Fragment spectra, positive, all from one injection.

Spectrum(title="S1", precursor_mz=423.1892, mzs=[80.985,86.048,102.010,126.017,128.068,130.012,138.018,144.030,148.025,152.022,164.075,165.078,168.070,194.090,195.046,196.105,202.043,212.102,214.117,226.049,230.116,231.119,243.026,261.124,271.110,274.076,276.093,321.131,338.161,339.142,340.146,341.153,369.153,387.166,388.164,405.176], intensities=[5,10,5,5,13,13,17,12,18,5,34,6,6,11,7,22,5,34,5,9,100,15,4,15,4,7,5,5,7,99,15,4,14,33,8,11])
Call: Neutral losses: H2O to 405.176, 2 H2O to 387.166. Eluted at 0.4 min.

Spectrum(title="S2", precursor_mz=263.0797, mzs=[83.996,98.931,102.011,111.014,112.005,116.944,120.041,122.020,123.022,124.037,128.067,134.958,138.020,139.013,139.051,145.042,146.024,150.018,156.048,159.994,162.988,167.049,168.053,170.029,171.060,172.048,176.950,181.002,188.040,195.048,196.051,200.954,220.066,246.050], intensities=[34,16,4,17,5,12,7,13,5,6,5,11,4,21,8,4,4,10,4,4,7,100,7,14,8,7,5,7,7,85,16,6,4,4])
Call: Formula candidates: C8H15N4O4S+ (76% of fragment height). Eluted at 1.0 min.

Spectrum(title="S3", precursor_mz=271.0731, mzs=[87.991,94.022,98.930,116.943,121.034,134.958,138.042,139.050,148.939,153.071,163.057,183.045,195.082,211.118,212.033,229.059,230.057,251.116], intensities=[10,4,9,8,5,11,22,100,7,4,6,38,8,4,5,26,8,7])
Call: Formula candidates: C14H11N2O4+ (63% of fragment height). If right, neutral C14H10N2O4, [M+H]+. Assuming C14H11N2O4+: peaks explained: 229.059 C12H9N2O3+, 183.045 C12H7O2+, 153.071 C12H9+, 139.050 C6H7N2O2+. Eluted at 1.4 min.

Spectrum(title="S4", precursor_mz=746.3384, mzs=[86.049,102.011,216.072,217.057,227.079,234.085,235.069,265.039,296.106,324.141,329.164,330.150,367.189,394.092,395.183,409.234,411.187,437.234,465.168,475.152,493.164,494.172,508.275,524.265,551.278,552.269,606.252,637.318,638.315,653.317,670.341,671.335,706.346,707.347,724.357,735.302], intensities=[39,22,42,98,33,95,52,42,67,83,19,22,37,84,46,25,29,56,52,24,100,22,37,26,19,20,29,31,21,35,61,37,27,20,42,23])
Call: Unassigned. Eluted at 2.9 min.

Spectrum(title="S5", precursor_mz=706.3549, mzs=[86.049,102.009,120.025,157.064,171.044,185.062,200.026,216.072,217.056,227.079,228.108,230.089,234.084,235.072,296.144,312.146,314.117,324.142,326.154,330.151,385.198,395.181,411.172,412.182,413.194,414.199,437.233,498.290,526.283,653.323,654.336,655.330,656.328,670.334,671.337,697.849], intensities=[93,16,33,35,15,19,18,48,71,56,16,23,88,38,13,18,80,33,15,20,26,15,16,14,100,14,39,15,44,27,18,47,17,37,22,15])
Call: Neutral losses: 2 H2O to 670.334. Eluted at 2.9 min.

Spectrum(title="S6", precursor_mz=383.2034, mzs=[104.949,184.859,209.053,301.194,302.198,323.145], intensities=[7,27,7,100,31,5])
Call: Formula candidates: C17H36O5PS+ (72% of fragment height). Eluted at 6.2 min.

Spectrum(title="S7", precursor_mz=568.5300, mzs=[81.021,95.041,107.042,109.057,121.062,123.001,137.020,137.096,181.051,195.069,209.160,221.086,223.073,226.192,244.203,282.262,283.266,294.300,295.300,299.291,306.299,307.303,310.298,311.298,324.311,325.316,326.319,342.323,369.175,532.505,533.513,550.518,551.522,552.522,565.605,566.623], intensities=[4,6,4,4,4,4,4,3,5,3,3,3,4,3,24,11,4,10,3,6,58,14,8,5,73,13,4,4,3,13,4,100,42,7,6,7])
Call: Neutral losses: H2O to 550.518, 2 H2O to 532.505. Eluted at 7.6 min.

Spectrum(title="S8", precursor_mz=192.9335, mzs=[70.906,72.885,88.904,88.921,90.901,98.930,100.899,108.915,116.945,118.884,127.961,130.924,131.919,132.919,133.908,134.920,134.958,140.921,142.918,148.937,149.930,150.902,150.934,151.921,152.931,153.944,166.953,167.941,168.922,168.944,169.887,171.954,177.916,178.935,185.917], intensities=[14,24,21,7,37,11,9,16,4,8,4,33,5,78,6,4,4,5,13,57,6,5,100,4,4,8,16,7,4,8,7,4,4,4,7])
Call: Likely inorganic or metal-containing ion. Eluted at 9.7 min.

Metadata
Sample origin: Xenorhabdus hominickii
Acquired on: impact HD
Preparation in this study: Culture extracts by C18 SPE, resuspended in 80% methanol with amitriptyline standard; UltiMate 3000 UPLC, Kinetex C18 column (50x2.1 mm), Maxis Q-TOF, ESI positive, 5-100% acetonitrile gradient.
Extract: water
Setting: growth temperature 30 C
Strain: DSM 17903
Medium: DSMZ medium 830
Title: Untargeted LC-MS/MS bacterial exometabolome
Keywords: Natural products
Repository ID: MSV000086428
